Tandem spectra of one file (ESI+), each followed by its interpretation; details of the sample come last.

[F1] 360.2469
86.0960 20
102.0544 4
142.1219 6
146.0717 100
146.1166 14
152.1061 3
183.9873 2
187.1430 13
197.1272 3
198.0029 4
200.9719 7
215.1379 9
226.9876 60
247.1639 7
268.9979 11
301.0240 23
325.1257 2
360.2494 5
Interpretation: Fragments with one fitting formula: 146.1166 C7H16NO2+, 142.1219 C8H16NO+, 86.0960 C5H12N+. Commonly read as 86.0960 (leucine or isoleucine immonium), though other structures fit. No formula scored well. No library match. Retention 4.5 min.

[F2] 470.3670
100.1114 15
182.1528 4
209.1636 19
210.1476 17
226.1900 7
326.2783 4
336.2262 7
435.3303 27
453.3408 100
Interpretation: [M+NH4]+ of C24H44N4O4; best candidate, uncertain: O=C1CCCCC(=O)NCCCCCCNC(=O)CCCCC(=O)NCCCCCCN1. Retention 4.5 min.
Peaks:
  453.3408 C24H45N4O4+ loss of NH3
  435.3303 C24H43N4O3+ loss of H2O + NH3
  226.1900 C12H24N3O+
  210.1476 C12H20NO2+
  209.1636 C12H21N2O+
  182.1528 C11H20NO+
  100.1114 C6H14N+
Structure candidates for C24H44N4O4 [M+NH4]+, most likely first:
  0.68 O=C1CCCCC(=O)NCCCCCCNC(=O)CCCCC(=O)NCCCCCCN1
  0.32 something else

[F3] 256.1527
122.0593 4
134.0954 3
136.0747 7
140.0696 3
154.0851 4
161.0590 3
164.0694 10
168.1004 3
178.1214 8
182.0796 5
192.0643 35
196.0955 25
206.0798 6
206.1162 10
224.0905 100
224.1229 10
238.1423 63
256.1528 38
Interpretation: Tentative composition C13H22NO4+. This ion alone may not settle the call. Much of the strong signal is not assigned to this ion. Retention 4.5 min.

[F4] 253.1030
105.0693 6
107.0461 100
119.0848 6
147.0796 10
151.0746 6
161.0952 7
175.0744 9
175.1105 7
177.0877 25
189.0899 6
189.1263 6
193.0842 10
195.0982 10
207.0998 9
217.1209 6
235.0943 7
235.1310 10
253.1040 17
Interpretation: Likely formula C11H18O5 ([M+Na]+, ion C11H18NaO5+). This ion alone may not settle the call. Retention 4.5 min.
Peaks:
  253.1040 precursor
  195.0982 C9H16NaO3+ loss of C2H2O2
  193.0842 C11H13O3+ loss of H5NaO2
  177.0877 C9H14NaO2+ loss of C2H4O3
  175.0744 C11H11O2+ loss of H7NaO3
  161.0952 C11H13O+ loss of H5NaO4
  151.0746 C9H11O2+ loss of C2H7NaO3
  147.0796 C10H11O+ loss of CH7NaO4
  119.0848 C9H11+ loss of C2H7NaO5
  107.0461 C5H8NaO+ loss of C6H10O4
  105.0693 C8H9+ loss of C3H9NaO5

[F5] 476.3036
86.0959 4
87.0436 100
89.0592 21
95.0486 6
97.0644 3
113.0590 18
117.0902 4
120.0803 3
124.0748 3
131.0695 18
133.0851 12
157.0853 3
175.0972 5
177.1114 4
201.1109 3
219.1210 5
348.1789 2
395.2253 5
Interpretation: Likely decaethylene glycol, OCCOCCOCCOCCOCCOCCOCCOCCOCCOCCO (C20H42O11, [M+NH4]+). Retention 4.6 min.
Peaks:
  395.2253 C18H35O9+ loss of C2H11NO2
  219.1210 C10H19O5+
  133.0851 C6H13O3+ (piece *CCOCCOCCO)
  131.0695 C6H11O3+
  113.0590 C6H9O2+
  95.0486 C6H7O+
  89.0592 C4H9O2+ (piece *CCOCCO)
  87.0436 C4H7O2+
Structure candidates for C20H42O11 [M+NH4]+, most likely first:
  0.72 decaethylene glycol, OCCOCCOCCOCCOCCOCCOCCOCCOCCOCCO
  0.03 COC(COCCOCCOCCOCCOCCOCCOCCOCCO)OC
  0.25 something else

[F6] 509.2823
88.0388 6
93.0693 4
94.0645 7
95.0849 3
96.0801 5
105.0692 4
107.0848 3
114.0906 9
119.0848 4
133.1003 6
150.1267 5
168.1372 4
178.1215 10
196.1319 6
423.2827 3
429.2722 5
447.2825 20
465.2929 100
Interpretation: Tentative composition C26H41N2O8+. Retention 4.6 min.
Peaks:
  465.2929 C25H41N2O6+ loss of CO2
  447.2825 C25H39N2O5+ loss of CH2O3
  429.2722 C25H37N2O4+ loss of CH4O4
  196.1319 C11H18NO2+
  178.1215 C11H16NO+
  150.1267 C10H16N+
  133.1003 C10H13+
  119.0848 C9H11+
  114.0906 C6H12NO+
  96.0801 C6H10N+
  94.0645 C6H8N+
  88.0388 C3H6NO2+

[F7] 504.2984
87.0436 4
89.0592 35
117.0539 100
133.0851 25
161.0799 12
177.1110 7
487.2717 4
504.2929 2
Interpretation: Likely COC(=O)COCCOCCOCCOCCOCCOCCOCCOCCOCCO (C21H42O12, [M+NH4]+). Retention 4.6 min.
Peaks:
  504.2929 precursor
  487.2717 C21H43O12+ loss of NH3
  177.1110 C8H17O4+ (piece *CCOCCOCCOCCO)
  161.0799 C7H13O4+
  133.0851 C6H13O3+ (piece *CCOCCOCCO)
  117.0539 C5H9O3+
  89.0592 C4H9O2+ (piece *CCOCCO)
  87.0436 C4H7O2+
Structure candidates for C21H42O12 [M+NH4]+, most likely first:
  0.79 COC(=O)COCCOCCOCCOCCOCCOCCOCCOCCOCCO
  0.21 something else

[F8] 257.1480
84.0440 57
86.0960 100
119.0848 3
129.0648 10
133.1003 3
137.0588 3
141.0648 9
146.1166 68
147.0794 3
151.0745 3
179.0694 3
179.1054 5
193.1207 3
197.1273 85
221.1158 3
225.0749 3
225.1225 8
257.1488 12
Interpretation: Likely formula C12H20N2O4 ([M+H]+, ion C12H21N2O4+). Retention 4.6 min.
Peaks:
  257.1488 precursor
  225.1225 C11H17N2O3+ loss of CH4O
  197.1273 C10H17N2O2+ loss of C2H4O2
  179.1054 C11H15O2+ loss of CH6N2O2
  146.1166 C7H16NO2+ loss of C5H5NO2
  141.0648 C6H9N2O2+ loss of C6H12O2
  129.0648 C5H9N2O2+ loss of C7H12O2
  86.0960 C5H12N+ loss of C7H9NO4
  84.0440 C4H6NO+ loss of C8H15NO3

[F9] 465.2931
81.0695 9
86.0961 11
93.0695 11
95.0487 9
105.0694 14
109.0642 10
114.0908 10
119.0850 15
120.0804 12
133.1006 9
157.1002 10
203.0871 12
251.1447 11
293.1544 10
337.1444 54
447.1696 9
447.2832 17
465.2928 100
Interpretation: Losses from the precursor: H2O to 447.2832. Fragments with one fitting formula: 157.1002 C12H13+, 133.1006 C10H13+, 120.0804 C8H10N+, 119.0850 C9H11+, 114.0908 C6H12NO+, 109.0642 C7H9O+, 105.0694 C8H9+, 95.0487 C6H7O+, 93.0695 C7H9+, 86.0961 C5H12N+, 81.0695 C6H9+. Commonly read as 120.0804 (phenylalanine immonium), 86.0961 (leucine or isoleucine immonium), though other structures fit. No formula scored well. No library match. Retention 4.6 min.

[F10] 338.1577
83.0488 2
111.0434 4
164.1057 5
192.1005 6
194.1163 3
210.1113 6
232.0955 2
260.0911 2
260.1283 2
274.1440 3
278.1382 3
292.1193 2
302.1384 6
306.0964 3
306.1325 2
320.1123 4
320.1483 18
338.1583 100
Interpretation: Likely formula C17H23NO6 ([M+H]+, ion C17H24NO6+). Retention 4.7 min.

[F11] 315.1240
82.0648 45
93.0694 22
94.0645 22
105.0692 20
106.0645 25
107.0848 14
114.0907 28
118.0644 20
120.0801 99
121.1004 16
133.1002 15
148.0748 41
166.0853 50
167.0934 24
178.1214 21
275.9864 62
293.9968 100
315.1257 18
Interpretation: Fragments with one fitting formula: 133.1002 C10H13+, 121.1004 C9H13+, 120.0801 C8H10N+, 118.0644 C8H8N+, 114.0907 C6H12NO+, 107.0848 C8H11+, 106.0645 C7H8N+, 105.0692 C8H9+, 94.0645 C6H8N+, 93.0694 C7H9+, 82.0648 C5H8N+. Commonly read as 120.0801 (phenylalanine immonium), though other structures fit. No formula scored well. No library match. Retention 4.7 min.

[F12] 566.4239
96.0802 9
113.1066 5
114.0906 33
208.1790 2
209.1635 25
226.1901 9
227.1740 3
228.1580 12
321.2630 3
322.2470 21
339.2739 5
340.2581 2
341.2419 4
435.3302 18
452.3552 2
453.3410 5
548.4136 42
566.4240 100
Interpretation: [M+H]+ of C30H55N5O5; best candidate, uncertain: O=C1CCCCCNC(=O)CCCCCNC(=O)CCCCCNC(=O)CCCCCNC(=O)CCCCCN1. Retention 4.7 min.
Peaks:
  566.4240 precursor
  548.4136 C30H54N5O4+ loss of H2O
  453.3410 C24H45N4O4+ loss of C6H11NO
  452.3552 C24H46N5O3+ loss of C6H10O2
  435.3302 C24H43N4O3+ loss of C6H13NO2
  341.2419 C18H33N2O4+
  340.2581 C18H34N3O3+
  339.2739 C18H35N4O2+
  322.2470 C18H32N3O2+
  321.2630 C18H33N4O+
  228.1580 C12H22NO3+
  227.1740 C12H23N2O2+
  226.1901 C12H24N3O+
  209.1635 C12H21N2O+
  208.1790 C12H22N3+
  114.0906 C6H12NO+
  113.1066 C6H13N2+
  96.0802 C6H10N+
Structure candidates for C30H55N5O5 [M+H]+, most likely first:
  0.58 O=C1CCCCCNC(=O)CCCCCNC(=O)CCCCCNC(=O)CCCCCNC(=O)CCCCCN1
  0.42 something else

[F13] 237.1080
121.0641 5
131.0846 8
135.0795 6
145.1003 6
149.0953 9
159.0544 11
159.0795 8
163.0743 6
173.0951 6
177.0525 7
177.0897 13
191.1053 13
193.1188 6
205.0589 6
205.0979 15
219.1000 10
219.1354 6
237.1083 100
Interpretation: The ion is C11H18NaO4+. This ion alone may not settle the call. Retention 4.7 min.
Peaks:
  237.1083 precursor
  193.1188 C10H18NaO2+ loss of CO2
  177.0897 C11H13O2+ loss of H5NaO2
  163.0743 C10H11O2+ loss of CH7NaO2
  159.0795 C11H11O+ loss of H7NaO3
  149.0953 C10H13O+ loss of CH5NaO3
  145.1003 C11H13+ loss of H5NaO4
  135.0795 C9H11O+ loss of C2H7NaO3
  131.0846 C10H11+ loss of CH7NaO4
  121.0641 C8H9O+ loss of C3H9NaO3

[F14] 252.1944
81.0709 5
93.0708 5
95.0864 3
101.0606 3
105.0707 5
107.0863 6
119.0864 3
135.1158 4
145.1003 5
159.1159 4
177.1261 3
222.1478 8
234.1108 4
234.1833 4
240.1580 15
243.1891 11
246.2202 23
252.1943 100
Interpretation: The ion is C15H26NO2+. This ion alone may not settle the call. Retention 4.7 min.

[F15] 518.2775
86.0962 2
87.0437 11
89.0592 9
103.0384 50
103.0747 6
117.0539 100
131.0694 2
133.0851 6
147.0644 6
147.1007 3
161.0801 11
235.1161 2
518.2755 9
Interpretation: [M+NH4]+ of C21H40O13; best candidate, uncertain: COC(=O)COCCOCCOCCOCCOCCOCCOCCOCCOCC(=O)O. Class: Carboxylic acids and derivatives. Retention 4.7 min.
Peaks:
  518.2755 precursor
  161.0801 C7H13O4+
  147.0644 C6H11O4+
  133.0851 C6H13O3+
  117.0539 C5H9O3+
  103.0747 C5H11O2+
  103.0384 C4H7O3+
  89.0592 C4H9O2+
  87.0437 C4H7O2+
Structure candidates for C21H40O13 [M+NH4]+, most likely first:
  0.67 COC(=O)COCCOCCOCCOCCOCCOCCOCCOCCOCC(=O)O
  0.33 something else

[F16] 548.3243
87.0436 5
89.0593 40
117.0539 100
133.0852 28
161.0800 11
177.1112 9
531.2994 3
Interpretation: Likely COC(=O)COCCOCCOCCOCCOCCOCCOCCOCCOCCOCCO (C23H46O13, [M+NH4]+). Retention 4.8 min.
Peaks:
  177.1112 C8H17O4+ (piece *CCOCCOCCOCCO)
  161.0800 C7H13O4+
  133.0852 C6H13O3+ (piece *CCOCCOCCO)
  117.0539 C5H9O3+
  89.0593 C4H9O2+ (piece *CCOCCO)
  87.0436 C4H7O2+
Structure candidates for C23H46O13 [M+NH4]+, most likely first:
  0.73 COC(=O)COCCOCCOCCOCCOCCOCCOCCOCCOCCOCCO
  0.04 O=C(O)CCOCCOCCOCCOCCOCCOCCOCCOCCOCCOCCO
  0.23 something else

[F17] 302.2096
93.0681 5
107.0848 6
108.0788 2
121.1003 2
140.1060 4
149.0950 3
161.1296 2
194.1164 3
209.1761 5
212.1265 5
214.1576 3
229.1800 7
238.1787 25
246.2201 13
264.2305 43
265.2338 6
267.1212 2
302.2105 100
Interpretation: Tentative composition C19H28NO2+. Retention 4.8 min.

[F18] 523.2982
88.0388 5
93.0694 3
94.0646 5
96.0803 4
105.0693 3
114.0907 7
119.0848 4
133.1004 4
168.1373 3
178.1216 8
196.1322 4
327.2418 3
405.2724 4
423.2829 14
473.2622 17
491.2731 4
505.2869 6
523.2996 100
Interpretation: Tentative composition C27H43N2O8+. Retention 4.8 min.
Peaks:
  523.2996 precursor
  505.2869 C27H41N2O7+ loss of H2O
  491.2731 C26H39N2O7+ loss of CH4O
  473.2622 C26H37N2O6+ loss of CH6O2
  423.2829 C23H39N2O5+ loss of C4H4O3
  405.2724 C23H37N2O4+ loss of C4H6O4
  327.2418 C21H31N2O+ loss of C6H12O7
  196.1322 C11H18NO2+
  178.1216 C11H16NO+
  168.1373 C10H18NO+
  133.1004 C10H13+
  119.0848 C9H11+
  114.0907 C6H12NO+
  105.0693 C8H9+
  96.0803 C6H10N+
  94.0646 C6H8N+
  93.0694 C7H9+
  88.0388 C3H6NO2+

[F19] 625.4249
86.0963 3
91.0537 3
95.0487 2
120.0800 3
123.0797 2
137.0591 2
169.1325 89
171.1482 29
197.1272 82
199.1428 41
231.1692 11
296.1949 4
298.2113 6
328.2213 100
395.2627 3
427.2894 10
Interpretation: Tentative composition C31H57N6O7+. Retention 4.9 min.
Peaks:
  427.2894 C21H39N4O5+ loss of C10H18N2O2
  328.2213 C16H30N3O4+
  298.2113 C15H28N3O3+
  231.1692 C11H23N2O3+
  199.1428 C10H19N2O2+
  197.1272 C10H17N2O2+
  171.1482 C9H19N2O+
  169.1325 C9H17N2O+

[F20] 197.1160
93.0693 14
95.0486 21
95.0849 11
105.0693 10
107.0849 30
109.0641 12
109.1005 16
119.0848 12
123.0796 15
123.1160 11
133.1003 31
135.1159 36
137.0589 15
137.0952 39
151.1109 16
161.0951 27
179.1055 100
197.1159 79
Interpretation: Likely Loliolide, CC1(C)CC(O)CC2(C)OC(=O)C=C12 or a close isomer (C11H16O3, [M+H]+). Retention 4.9 min.
Peaks:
  197.1159 precursor
  179.1055 C11H15O2+ loss of H2O
  161.0951 C11H13O+ loss of 2 H2O
  151.1109 C10H15O+ loss of CH2O2
  137.0952 C9H13O+ loss of C2H4O2
  137.0589 C8H9O2+ loss of C3H8O
  135.1159 C10H15+ loss of CH2O3
  133.1003 C10H13+ loss of CH2O2 + H2O
  123.1160 C9H15+ loss of C2H2O3
  123.0796 C8H11O+ loss of C3H6O2
  119.0848 C9H11+ loss of C2H6O3
  109.1005 C8H13+ loss of C3H4O3
  109.0641 C7H9O+ loss of C4H8O2
  107.0849 C8H11+ loss of C3H6O3
  105.0693 C8H9+ loss of C3H8O3
  95.0849 C7H11+ loss of C4H6O3
  95.0486 C6H7O+ loss of C5H10O2
  93.0693 C7H9+ loss of C4H8O3
Structure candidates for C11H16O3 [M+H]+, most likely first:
  0.41 Loliolide, CC1(C)CC(O)CC2(C)OC(=O)C=C12
  0.59 something else

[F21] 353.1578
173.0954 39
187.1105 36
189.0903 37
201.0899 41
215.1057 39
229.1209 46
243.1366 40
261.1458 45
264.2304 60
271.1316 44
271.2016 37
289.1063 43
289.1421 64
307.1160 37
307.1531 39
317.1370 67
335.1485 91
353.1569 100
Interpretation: Likely formula C18H24O7 ([M+H]+, ion C18H25O7+). Retention 4.9 min.
Peaks:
  353.1569 precursor
  317.1370 C18H21O5+ loss of 2 H2O
  307.1160 C16H19O6+ loss of C2H6O
  289.1421 C17H21O4+ loss of CH2O2 + H2O
  271.1316 C17H19O3+ loss of CH6O4
  243.1366 C16H19O2+ loss of C2H6O5
  229.1209 C15H17O2+ loss of C3H8O5
  215.1057 C14H15O2+ loss of C4H10O5
  201.0899 C13H13O2+ loss of C5H12O5
  189.0903 C12H13O2+ loss of C6H12O5
  187.1105 C13H15O+ loss of C5H10O6
  173.0954 C12H13O+ loss of C6H12O6

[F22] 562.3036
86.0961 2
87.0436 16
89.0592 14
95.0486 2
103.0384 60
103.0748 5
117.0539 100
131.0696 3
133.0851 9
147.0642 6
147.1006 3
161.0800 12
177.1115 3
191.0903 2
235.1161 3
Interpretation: [M+NH4]+ of C23H44O14; best candidate, uncertain: COC(=O)COCCOCCOCCOCCOCCOCCOCCOCCOCCOCC(=O)O. Class: Carboxylic acids and derivatives. Retention 4.9 min.
Peaks:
  161.0800 C7H13O4+
  147.0642 C6H11O4+
  133.0851 C6H13O3+
  117.0539 C5H9O3+
  103.0748 C5H11O2+
  103.0384 C4H7O3+
  89.0592 C4H9O2+
  87.0436 C4H7O2+
Structure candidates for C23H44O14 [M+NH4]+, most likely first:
  0.62 COC(=O)COCCOCCOCCOCCOCCOCCOCCOCCOCCOCC(=O)O
  0.38 something else

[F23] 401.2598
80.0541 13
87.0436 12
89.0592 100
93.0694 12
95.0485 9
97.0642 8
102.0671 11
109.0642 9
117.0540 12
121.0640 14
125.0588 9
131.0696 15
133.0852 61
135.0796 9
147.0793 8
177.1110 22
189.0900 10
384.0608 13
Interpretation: Fragments with one fitting formula: 135.0796 C9H11O+, 133.0852 C6H13O3+, 131.0696 C6H11O3+, 125.0588 C7H9O2+, 121.0640 C8H9O+, 117.0540 C5H9O3+, 109.0642 C7H9O+, 97.0642 C6H9O+, 95.0485 C6H7O+, 93.0694 C7H9+, 89.0592 C4H9O2+, 87.0436 C4H7O2+. Commonly read as 133.0852 (polyethylene glycol unit), 89.0592 (polyethylene glycol unit), though other structures fit. No formula scored well. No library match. Retention 4.9 min.

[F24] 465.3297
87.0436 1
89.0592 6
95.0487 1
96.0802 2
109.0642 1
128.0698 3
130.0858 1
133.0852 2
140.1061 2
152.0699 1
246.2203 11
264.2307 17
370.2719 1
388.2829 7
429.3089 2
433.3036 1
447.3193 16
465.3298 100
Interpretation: Tentative composition C26H45N2O5+. Retention 5.0 min.
Peaks:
  465.3298 precursor
  447.3193 C26H43N2O4+ loss of H2O
  433.3036 C25H41N2O4+ loss of CH4O
  429.3089 C26H41N2O3+ loss of 2 H2O
  388.2829 C24H38NO3+ loss of C2H7NO2
  370.2719 C24H36NO2+ loss of C2H9NO3
  264.2307 C17H30NO+
  246.2203 C17H28N+
  152.0699 C8H10NO2+
  140.1061 C8H14NO+
  130.0858 C6H12NO2+
  128.0698 C6H10NO2+
  109.0642 C7H9O+
  96.0802 C6H10N+
  95.0487 C6H7O+
  87.0436 C4H7O2+

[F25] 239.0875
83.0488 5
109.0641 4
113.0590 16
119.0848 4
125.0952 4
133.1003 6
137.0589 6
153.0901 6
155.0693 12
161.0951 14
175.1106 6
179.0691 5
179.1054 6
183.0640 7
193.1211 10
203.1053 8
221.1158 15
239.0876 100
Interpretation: Likely formula C10H16O5 ([M+Na]+, ion C10H16NaO5+). This ion alone may not settle the call. Retention 5.0 min.
Peaks:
  239.0876 precursor
  183.0640 C9H11O4+ loss of CH5NaO
  179.0691 C10H11O3+ loss of H5NaO2
  155.0693 C8H11O3+ loss of C2H5NaO2
  153.0901 C9H13O2+ loss of CH3NaO3
  137.0589 C8H9O2+ loss of C2H7NaO3
  125.0952 C8H13O+ loss of C2H3NaO4
  119.0848 C9H11+ loss of CH5NaO5
  113.0590 C6H9O2+ loss of C4H7NaO3
  109.0641 C7H9O+ loss of C3H7NaO4
  83.0488 C5H7O+ loss of C5H9NaO4

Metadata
Source given for the study: environmental samples
Acquired on: Q Exactive
Preparation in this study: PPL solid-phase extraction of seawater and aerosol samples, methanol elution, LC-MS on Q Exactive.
Time: bloom 3
Extract: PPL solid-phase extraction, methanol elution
Material: seawater dissolved organic matter
Dataset: IIN - MART2018 Sea Spray Aerosol
